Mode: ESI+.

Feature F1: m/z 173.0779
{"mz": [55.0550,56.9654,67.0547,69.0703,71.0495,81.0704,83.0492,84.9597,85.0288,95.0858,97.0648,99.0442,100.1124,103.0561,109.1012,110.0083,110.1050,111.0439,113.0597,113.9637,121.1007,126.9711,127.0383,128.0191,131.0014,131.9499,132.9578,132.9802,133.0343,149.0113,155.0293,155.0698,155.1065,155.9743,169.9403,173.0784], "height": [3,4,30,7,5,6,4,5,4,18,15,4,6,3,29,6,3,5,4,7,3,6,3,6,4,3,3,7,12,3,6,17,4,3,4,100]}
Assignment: Ion formula probably C6H14NaO4+. A better scan would help confirm this. Retention 1.7 min.

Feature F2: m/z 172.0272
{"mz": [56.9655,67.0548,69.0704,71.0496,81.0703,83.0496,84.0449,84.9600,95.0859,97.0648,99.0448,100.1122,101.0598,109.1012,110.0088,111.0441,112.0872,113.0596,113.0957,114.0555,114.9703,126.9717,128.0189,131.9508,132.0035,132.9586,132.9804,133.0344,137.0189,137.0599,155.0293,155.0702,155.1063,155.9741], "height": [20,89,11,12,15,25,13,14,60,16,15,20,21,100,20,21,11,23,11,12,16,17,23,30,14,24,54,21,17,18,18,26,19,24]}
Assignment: Low-mass fragments fit 111.0441 C6H7O2+, 97.0648 C6H9O+, 84.0449 C4H6NO+, 83.0496 C5H7O+, 67.0548 C5H7+. No formula scored well. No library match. Retention 1.7 min.

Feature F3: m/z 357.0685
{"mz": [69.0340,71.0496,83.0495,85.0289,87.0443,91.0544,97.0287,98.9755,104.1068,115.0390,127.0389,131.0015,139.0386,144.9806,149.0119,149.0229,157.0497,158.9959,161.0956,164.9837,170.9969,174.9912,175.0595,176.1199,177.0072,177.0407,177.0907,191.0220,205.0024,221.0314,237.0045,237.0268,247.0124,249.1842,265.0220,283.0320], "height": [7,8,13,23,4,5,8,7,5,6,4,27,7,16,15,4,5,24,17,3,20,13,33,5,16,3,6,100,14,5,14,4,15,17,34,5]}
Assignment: Mass differences fit C6H12O6 to 177.0072. Low-mass fragments fit 115.0390 C5H7O3+, 97.0287 C5H5O2+, 91.0544 C7H7+, 85.0289 C4H5O2+, 83.0495 C5H7O+, 71.0496 C4H7O+, 69.0340 C4H5O+. No formula scored well. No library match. Retention 1.7 min.

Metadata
Listed for the study as a whole: Bacteria, Fungi
Mass spectrometer: Q Exactive Plus
Preparation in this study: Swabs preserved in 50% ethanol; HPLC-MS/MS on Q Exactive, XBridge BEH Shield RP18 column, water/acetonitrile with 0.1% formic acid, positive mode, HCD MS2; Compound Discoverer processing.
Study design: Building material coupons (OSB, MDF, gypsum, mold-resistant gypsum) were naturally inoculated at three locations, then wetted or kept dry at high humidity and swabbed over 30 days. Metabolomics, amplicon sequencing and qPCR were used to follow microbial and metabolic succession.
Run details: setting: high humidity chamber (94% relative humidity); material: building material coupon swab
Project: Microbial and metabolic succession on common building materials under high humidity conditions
Tags: metabolomics, built environment
Accession: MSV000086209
